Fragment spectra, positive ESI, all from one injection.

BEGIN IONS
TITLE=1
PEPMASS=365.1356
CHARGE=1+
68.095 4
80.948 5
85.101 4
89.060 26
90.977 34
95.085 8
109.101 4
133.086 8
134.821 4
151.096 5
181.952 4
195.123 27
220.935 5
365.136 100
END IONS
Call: The ion is C20H22NaO5+. Another ion of the same compound would help confirm this. tR 5.6 min.

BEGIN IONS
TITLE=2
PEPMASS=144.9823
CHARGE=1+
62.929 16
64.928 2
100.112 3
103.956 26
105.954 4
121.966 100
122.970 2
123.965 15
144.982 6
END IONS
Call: Reads as inorganic or metal-containing ion. tR 5.7 min.

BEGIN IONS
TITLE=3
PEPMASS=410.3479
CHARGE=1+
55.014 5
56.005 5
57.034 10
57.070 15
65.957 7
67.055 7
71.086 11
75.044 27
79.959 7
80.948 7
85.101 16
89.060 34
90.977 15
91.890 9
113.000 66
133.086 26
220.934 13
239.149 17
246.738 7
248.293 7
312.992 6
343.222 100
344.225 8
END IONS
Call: The ion is C21H48NO6+. Much of the strong signal is not assigned to this ion. tR 5.7 min.

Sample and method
Source: Homo sapiens
Instrument: Q Exactive
Preparation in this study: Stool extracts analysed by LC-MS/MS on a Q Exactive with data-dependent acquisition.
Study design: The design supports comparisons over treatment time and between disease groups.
This injection: time: week 3; clinical group: Crohn's disease; material: feces
Title: Untargeted Metabolomics Samples UCSD
Repository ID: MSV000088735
